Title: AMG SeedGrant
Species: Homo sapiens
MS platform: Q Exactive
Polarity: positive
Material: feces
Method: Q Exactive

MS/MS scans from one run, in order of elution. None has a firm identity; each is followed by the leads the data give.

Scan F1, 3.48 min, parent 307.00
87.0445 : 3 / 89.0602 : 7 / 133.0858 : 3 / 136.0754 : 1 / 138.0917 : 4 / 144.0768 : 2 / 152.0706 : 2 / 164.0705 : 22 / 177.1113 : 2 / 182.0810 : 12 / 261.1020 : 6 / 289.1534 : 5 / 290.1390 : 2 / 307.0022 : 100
Fragments with one fitting formula: 89.0602 C4H9O2+, 87.0445 C4H7O2+. Possible markers: 89.0602 (polyethylene glycol unit).

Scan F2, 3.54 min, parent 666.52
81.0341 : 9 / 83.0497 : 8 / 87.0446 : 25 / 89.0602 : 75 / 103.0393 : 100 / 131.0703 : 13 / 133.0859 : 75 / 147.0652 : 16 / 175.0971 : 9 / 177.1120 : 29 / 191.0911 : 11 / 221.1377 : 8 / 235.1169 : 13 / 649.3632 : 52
Fragments with one fitting formula: 131.0703 C6H11O3+, 103.0393 C4H7O3+, 89.0602 C4H9O2+, 87.0446 C4H7O2+, 83.0497 C5H7O+, 81.0341 C5H5O+. Possible markers: 89.0602 (polyethylene glycol unit).

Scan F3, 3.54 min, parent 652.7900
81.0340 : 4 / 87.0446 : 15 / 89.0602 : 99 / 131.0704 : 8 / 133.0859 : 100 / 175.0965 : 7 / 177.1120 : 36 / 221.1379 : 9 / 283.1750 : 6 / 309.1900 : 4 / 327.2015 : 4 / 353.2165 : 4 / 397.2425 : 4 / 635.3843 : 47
Fragments with one fitting formula: 131.0704 C6H11O3+, 89.0602 C4H9O2+, 87.0446 C4H7O2+. Possible markers: 89.0602 (polyethylene glycol unit).

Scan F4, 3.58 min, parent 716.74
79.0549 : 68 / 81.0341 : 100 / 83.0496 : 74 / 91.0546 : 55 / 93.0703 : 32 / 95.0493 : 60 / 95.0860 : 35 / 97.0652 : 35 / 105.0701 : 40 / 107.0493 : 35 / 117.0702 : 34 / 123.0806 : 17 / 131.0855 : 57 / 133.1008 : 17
Fragments with one fitting formula: 131.0855 C10H11+, 123.0806 C8H11O+, 117.0702 C9H9+, 107.0493 C7H7O+, 105.0701 C8H9+, 97.0652 C6H9O+, 95.0860 C7H11+, 95.0493 C6H7O+, 93.0703 C7H9+, 91.0546 C7H7+, 83.0496 C5H7O+, 81.0341 C5H5O+, 79.0549 C6H7+. Possible markers: 91.0546 (benzyl or tropylium).

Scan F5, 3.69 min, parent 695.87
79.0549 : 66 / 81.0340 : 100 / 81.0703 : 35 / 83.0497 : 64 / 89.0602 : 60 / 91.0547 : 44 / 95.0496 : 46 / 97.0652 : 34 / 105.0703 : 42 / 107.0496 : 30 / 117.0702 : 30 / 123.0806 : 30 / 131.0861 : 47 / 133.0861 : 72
Fragments with one fitting formula: 131.0861 C10H11+, 123.0806 C8H11O+, 117.0702 C9H9+, 107.0496 C7H7O+, 105.0703 C8H9+, 97.0652 C6H9O+, 95.0496 C6H7O+, 91.0547 C7H7+, 89.0602 C4H9O2+, 83.0497 C5H7O+, 81.0703 C6H9+, 81.0340 C5H5O+, 79.0549 C6H7+. Possible markers: 91.0547 (benzyl or tropylium), 89.0602 (polyethylene glycol unit).

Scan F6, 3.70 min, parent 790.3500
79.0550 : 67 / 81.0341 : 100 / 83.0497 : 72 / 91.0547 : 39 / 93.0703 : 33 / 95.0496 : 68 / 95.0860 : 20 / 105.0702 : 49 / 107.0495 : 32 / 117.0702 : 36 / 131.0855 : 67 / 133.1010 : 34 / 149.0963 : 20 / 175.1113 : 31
Fragments with one fitting formula: 149.0963 C10H13O+, 131.0855 C10H11+, 117.0702 C9H9+, 107.0495 C7H7O+, 105.0702 C8H9+, 95.0860 C7H11+, 95.0496 C6H7O+, 93.0703 C7H9+, 91.0547 C7H7+, 83.0497 C5H7O+, 81.0341 C5H5O+, 79.0550 C6H7+. Possible markers: 91.0547 (benzyl or tropylium).

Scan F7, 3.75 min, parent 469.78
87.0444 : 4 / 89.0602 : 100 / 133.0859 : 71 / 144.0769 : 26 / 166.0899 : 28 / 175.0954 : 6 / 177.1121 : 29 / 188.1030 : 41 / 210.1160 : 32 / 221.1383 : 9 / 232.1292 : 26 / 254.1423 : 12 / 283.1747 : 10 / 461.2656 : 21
Fragments with one fitting formula: 144.0769 C5H10N3O2+, 89.0602 C4H9O2+. Possible markers: 89.0602 (polyethylene glycol unit).

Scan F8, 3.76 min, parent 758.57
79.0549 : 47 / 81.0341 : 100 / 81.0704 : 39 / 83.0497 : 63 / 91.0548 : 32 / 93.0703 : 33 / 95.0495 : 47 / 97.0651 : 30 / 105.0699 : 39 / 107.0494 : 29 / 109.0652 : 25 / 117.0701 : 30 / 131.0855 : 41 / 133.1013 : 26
Fragments with one fitting formula: 131.0855 C10H11+, 117.0701 C9H9+, 109.0652 C7H9O+, 107.0494 C7H7O+, 105.0699 C8H9+, 97.0651 C6H9O+, 95.0495 C6H7O+, 93.0703 C7H9+, 91.0548 C7H7+, 83.0497 C5H7O+, 81.0704 C6H9+, 81.0341 C5H5O+, 79.0549 C6H7+. Possible markers: 91.0548 (benzyl or tropylium).

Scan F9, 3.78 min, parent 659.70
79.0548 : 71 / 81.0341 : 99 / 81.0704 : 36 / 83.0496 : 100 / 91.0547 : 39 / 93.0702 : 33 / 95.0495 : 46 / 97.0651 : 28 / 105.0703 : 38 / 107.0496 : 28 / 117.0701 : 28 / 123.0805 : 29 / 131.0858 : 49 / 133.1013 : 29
Fragments with one fitting formula: 131.0858 C10H11+, 123.0805 C8H11O+, 117.0701 C9H9+, 107.0496 C7H7O+, 105.0703 C8H9+, 97.0651 C6H9O+, 95.0495 C6H7O+, 93.0702 C7H9+, 91.0547 C7H7+, 83.0496 C5H7O+, 81.0704 C6H9+, 81.0341 C5H5O+, 79.0548 C6H7+. Possible markers: 91.0547 (benzyl or tropylium).

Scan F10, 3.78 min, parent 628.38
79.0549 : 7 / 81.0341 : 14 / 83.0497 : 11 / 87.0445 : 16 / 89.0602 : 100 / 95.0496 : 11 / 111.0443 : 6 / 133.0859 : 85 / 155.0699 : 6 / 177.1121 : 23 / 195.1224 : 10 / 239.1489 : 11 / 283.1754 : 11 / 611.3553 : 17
Fragments with one fitting formula: 111.0443 C6H7O2+, 95.0496 C6H7O+, 89.0602 C4H9O2+, 87.0445 C4H7O2+, 83.0497 C5H7O+, 81.0341 C5H5O+, 79.0549 C6H7+. Possible markers: 89.0602 (polyethylene glycol unit).

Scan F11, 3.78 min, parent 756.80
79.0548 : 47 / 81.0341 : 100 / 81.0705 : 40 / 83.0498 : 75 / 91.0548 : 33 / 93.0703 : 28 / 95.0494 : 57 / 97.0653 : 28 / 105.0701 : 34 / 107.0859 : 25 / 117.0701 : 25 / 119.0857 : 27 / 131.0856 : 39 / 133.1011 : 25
Fragments with one fitting formula: 131.0856 C10H11+, 119.0857 C9H11+, 117.0701 C9H9+, 107.0859 C8H11+, 105.0701 C8H9+, 97.0653 C6H9O+, 95.0494 C6H7O+, 93.0703 C7H9+, 91.0548 C7H7+, 83.0498 C5H7O+, 81.0705 C6H9+, 81.0341 C5H5O+, 79.0548 C6H7+. Possible markers: 91.0548 (benzyl or tropylium).

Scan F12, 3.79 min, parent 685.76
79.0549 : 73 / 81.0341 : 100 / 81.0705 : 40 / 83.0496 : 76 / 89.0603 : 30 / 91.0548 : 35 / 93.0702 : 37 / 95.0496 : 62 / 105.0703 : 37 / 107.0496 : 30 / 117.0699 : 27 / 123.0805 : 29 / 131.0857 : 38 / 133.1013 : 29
Fragments with one fitting formula: 131.0857 C10H11+, 123.0805 C8H11O+, 117.0699 C9H9+, 107.0496 C7H7O+, 105.0703 C8H9+, 95.0496 C6H7O+, 93.0702 C7H9+, 91.0548 C7H7+, 89.0603 C4H9O2+, 83.0496 C5H7O+, 81.0705 C6H9+, 81.0341 C5H5O+, 79.0549 C6H7+. Possible markers: 91.0548 (benzyl or tropylium), 89.0603 (polyethylene glycol unit).

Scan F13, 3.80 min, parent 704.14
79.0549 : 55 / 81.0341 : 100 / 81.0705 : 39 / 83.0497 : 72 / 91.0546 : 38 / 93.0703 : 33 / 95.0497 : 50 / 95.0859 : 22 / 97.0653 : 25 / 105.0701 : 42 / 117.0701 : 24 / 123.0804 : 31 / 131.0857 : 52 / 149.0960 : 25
Fragments with one fitting formula: 131.0857 C10H11+, 117.0701 C9H9+, 105.0701 C8H9+, 97.0653 C6H9O+, 95.0859 C7H11+, 95.0497 C6H7O+, 93.0703 C7H9+, 91.0546 C7H7+, 83.0497 C5H7O+, 81.0705 C6H9+, 81.0341 C5H5O+, 79.0549 C6H7+. Possible markers: 91.0546 (benzyl or tropylium).

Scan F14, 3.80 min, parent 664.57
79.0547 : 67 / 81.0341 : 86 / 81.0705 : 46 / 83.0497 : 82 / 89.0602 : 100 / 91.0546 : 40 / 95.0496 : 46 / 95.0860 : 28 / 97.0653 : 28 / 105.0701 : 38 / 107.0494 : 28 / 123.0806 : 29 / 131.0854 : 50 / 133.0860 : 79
Fragments with one fitting formula: 131.0854 C10H11+, 123.0806 C8H11O+, 107.0494 C7H7O+, 105.0701 C8H9+, 97.0653 C6H9O+, 95.0860 C7H11+, 95.0496 C6H7O+, 91.0546 C7H7+, 89.0602 C4H9O2+, 83.0497 C5H7O+, 81.0705 C6H9+, 81.0341 C5H5O+, 79.0547 C6H7+. Possible markers: 91.0546 (benzyl or tropylium), 89.0602 (polyethylene glycol unit).

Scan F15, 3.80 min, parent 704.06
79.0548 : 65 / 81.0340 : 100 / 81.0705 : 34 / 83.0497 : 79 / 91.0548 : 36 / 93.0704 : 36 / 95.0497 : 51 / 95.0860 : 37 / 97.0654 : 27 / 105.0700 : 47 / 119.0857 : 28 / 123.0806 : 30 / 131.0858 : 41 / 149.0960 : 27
Fragments with one fitting formula: 131.0858 C10H11+, 123.0806 C8H11O+, 119.0857 C9H11+, 105.0700 C8H9+, 97.0654 C6H9O+, 95.0860 C7H11+, 95.0497 C6H7O+, 93.0704 C7H9+, 91.0548 C7H7+, 83.0497 C5H7O+, 81.0705 C6H9+, 81.0340 C5H5O+, 79.0548 C6H7+. Possible markers: 91.0548 (benzyl or tropylium).

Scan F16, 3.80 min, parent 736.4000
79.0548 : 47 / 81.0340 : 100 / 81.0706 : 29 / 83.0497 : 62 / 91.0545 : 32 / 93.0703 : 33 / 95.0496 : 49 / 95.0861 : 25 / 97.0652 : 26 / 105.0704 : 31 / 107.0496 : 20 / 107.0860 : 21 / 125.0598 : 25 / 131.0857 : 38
Fragments with one fitting formula: 131.0857 C10H11+, 125.0598 C7H9O2+, 107.0860 C8H11+, 107.0496 C7H7O+, 105.0704 C8H9+, 97.0652 C6H9O+, 95.0861 C7H11+, 95.0496 C6H7O+, 93.0703 C7H9+, 91.0545 C7H7+, 83.0497 C5H7O+, 81.0706 C6H9+, 81.0340 C5H5O+, 79.0548 C6H7+. Possible markers: 91.0545 (benzyl or tropylium).

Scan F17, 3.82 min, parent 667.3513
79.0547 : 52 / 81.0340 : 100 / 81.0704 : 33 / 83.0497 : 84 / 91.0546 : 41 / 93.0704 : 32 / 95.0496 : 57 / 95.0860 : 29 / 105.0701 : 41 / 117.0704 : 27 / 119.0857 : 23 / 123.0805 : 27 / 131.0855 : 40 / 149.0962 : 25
Fragments with one fitting formula: 149.0962 C10H13O+, 131.0855 C10H11+, 123.0805 C8H11O+, 119.0857 C9H11+, 117.0704 C9H9+, 105.0701 C8H9+, 95.0860 C7H11+, 95.0496 C6H7O+, 93.0704 C7H9+, 91.0546 C7H7+, 83.0497 C5H7O+, 81.0704 C6H9+, 81.0340 C5H5O+, 79.0547 C6H7+. Possible markers: 91.0546 (benzyl or tropylium).

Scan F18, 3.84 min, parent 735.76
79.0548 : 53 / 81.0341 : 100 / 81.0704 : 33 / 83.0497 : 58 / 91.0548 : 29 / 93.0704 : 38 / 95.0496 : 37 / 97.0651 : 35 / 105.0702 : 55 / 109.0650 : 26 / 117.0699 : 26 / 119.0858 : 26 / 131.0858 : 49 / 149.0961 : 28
Fragments with one fitting formula: 131.0858 C10H11+, 119.0858 C9H11+, 117.0699 C9H9+, 109.0650 C7H9O+, 105.0702 C8H9+, 97.0651 C6H9O+, 95.0496 C6H7O+, 93.0704 C7H9+, 91.0548 C7H7+, 83.0497 C5H7O+, 81.0704 C6H9+, 81.0341 C5H5O+, 79.0548 C6H7+. Possible markers: 91.0548 (benzyl or tropylium).

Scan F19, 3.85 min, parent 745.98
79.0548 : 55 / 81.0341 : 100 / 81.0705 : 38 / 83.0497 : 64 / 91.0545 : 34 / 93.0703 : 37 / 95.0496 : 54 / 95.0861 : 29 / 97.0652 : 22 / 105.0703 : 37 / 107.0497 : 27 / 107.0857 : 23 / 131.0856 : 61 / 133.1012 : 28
Fragments with one fitting formula: 131.0856 C10H11+, 107.0857 C8H11+, 107.0497 C7H7O+, 105.0703 C8H9+, 97.0652 C6H9O+, 95.0861 C7H11+, 95.0496 C6H7O+, 93.0703 C7H9+, 91.0545 C7H7+, 83.0497 C5H7O+, 81.0705 C6H9+, 81.0341 C5H5O+, 79.0548 C6H7+. Possible markers: 91.0545 (benzyl or tropylium).

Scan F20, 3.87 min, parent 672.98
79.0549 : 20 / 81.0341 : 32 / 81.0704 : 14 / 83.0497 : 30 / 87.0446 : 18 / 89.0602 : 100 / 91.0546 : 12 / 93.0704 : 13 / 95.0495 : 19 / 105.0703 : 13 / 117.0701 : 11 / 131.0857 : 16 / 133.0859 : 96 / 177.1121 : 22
Fragments with one fitting formula: 131.0857 C10H11+, 117.0701 C9H9+, 105.0703 C8H9+, 95.0495 C6H7O+, 93.0704 C7H9+, 91.0546 C7H7+, 89.0602 C4H9O2+, 87.0446 C4H7O2+, 83.0497 C5H7O+, 81.0704 C6H9+, 81.0341 C5H5O+, 79.0549 C6H7+. Possible markers: 89.0602 (polyethylene glycol unit).

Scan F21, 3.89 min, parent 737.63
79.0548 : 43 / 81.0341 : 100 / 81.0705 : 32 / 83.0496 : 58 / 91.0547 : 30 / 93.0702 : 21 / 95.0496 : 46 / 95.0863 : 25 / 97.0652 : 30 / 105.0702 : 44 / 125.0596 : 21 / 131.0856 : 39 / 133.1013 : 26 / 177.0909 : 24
Fragments with one fitting formula: 131.0856 C10H11+, 105.0702 C8H9+, 97.0652 C6H9O+, 95.0863 C7H11+, 95.0496 C6H7O+, 93.0702 C7H9+, 91.0547 C7H7+, 83.0496 C5H7O+, 81.0705 C6H9+, 81.0341 C5H5O+, 79.0548 C6H7+. Possible markers: 91.0547 (benzyl or tropylium).

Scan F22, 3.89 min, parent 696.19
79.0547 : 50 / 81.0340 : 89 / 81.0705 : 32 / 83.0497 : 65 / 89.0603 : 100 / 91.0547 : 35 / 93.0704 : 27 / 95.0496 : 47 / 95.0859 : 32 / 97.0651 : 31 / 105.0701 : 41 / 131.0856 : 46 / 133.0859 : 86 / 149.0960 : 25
Fragments with one fitting formula: 131.0856 C10H11+, 105.0701 C8H9+, 97.0651 C6H9O+, 95.0859 C7H11+, 95.0496 C6H7O+, 93.0704 C7H9+, 91.0547 C7H7+, 89.0603 C4H9O2+, 83.0497 C5H7O+, 81.0705 C6H9+, 81.0340 C5H5O+, 79.0547 C6H7+. Possible markers: 91.0547 (benzyl or tropylium), 89.0603 (polyethylene glycol unit).

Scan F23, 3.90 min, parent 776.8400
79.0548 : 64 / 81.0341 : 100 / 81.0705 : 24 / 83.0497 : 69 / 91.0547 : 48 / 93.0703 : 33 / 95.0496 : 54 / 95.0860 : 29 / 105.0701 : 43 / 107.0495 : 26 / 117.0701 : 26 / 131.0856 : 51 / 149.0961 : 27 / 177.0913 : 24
Fragments with one fitting formula: 149.0961 C10H13O+, 131.0856 C10H11+, 117.0701 C9H9+, 107.0495 C7H7O+, 105.0701 C8H9+, 95.0860 C7H11+, 95.0496 C6H7O+, 93.0703 C7H9+, 91.0547 C7H7+, 83.0497 C5H7O+, 81.0705 C6H9+, 81.0341 C5H5O+, 79.0548 C6H7+. Possible markers: 91.0547 (benzyl or tropylium).

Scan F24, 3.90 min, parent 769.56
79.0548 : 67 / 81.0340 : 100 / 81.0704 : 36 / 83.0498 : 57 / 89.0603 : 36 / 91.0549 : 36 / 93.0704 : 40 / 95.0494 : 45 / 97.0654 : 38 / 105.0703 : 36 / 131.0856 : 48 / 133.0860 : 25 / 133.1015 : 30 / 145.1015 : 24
Fragments with one fitting formula: 145.1015 C11H13+, 131.0856 C10H11+, 105.0703 C8H9+, 97.0654 C6H9O+, 95.0494 C6H7O+, 93.0704 C7H9+, 91.0549 C7H7+, 89.0603 C4H9O2+, 83.0498 C5H7O+, 81.0704 C6H9+, 81.0340 C5H5O+, 79.0548 C6H7+. Possible markers: 91.0549 (benzyl or tropylium), 89.0603 (polyethylene glycol unit).

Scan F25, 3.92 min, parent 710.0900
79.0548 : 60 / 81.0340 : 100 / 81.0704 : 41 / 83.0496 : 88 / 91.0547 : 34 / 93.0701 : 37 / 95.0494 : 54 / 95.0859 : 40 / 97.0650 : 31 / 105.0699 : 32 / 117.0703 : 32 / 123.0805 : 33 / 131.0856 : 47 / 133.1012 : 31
Fragments with one fitting formula: 131.0856 C10H11+, 123.0805 C8H11O+, 117.0703 C9H9+, 105.0699 C8H9+, 97.0650 C6H9O+, 95.0859 C7H11+, 95.0494 C6H7O+, 93.0701 C7H9+, 91.0547 C7H7+, 83.0496 C5H7O+, 81.0704 C6H9+, 81.0340 C5H5O+, 79.0548 C6H7+. Possible markers: 91.0547 (benzyl or tropylium).

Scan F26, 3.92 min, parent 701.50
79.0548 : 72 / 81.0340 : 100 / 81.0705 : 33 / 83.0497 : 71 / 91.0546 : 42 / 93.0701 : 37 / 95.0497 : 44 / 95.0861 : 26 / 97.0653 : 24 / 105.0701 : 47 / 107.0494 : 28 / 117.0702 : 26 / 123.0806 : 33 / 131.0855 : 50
Fragments with one fitting formula: 131.0855 C10H11+, 123.0806 C8H11O+, 117.0702 C9H9+, 107.0494 C7H7O+, 105.0701 C8H9+, 97.0653 C6H9O+, 95.0861 C7H11+, 95.0497 C6H7O+, 93.0701 C7H9+, 91.0546 C7H7+, 83.0497 C5H7O+, 81.0705 C6H9+, 81.0340 C5H5O+, 79.0548 C6H7+. Possible markers: 91.0546 (benzyl or tropylium).

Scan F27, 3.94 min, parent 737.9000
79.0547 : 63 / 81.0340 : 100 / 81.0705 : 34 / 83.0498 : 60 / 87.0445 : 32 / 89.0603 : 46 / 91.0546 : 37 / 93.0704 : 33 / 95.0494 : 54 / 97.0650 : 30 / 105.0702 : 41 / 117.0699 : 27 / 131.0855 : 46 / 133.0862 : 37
Fragments with one fitting formula: 131.0855 C10H11+, 117.0699 C9H9+, 105.0702 C8H9+, 97.0650 C6H9O+, 95.0494 C6H7O+, 93.0704 C7H9+, 91.0546 C7H7+, 89.0603 C4H9O2+, 87.0445 C4H7O2+, 83.0498 C5H7O+, 81.0705 C6H9+, 81.0340 C5H5O+, 79.0547 C6H7+. Possible markers: 91.0546 (benzyl or tropylium), 89.0603 (polyethylene glycol unit).

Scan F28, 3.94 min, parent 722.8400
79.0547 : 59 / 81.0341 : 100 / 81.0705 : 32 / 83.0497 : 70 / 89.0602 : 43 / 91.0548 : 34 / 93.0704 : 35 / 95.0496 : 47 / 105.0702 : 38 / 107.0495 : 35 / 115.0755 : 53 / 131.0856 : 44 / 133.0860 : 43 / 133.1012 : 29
Fragments with one fitting formula: 131.0856 C10H11+, 115.0755 C6H11O2+, 107.0495 C7H7O+, 105.0702 C8H9+, 95.0496 C6H7O+, 93.0704 C7H9+, 91.0548 C7H7+, 89.0602 C4H9O2+, 83.0497 C5H7O+, 81.0705 C6H9+, 81.0341 C5H5O+, 79.0547 C6H7+. Possible markers: 91.0548 (benzyl or tropylium), 89.0602 (polyethylene glycol unit).

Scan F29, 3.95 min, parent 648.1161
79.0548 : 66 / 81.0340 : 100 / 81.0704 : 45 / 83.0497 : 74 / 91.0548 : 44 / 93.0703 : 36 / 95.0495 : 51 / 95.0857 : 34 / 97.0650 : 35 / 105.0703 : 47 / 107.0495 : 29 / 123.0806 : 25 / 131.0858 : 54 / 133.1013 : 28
Fragments with one fitting formula: 131.0858 C10H11+, 123.0806 C8H11O+, 107.0495 C7H7O+, 105.0703 C8H9+, 97.0650 C6H9O+, 95.0857 C7H11+, 95.0495 C6H7O+, 93.0703 C7H9+, 91.0548 C7H7+, 83.0497 C5H7O+, 81.0704 C6H9+, 81.0340 C5H5O+, 79.0548 C6H7+. Possible markers: 91.0548 (benzyl or tropylium).
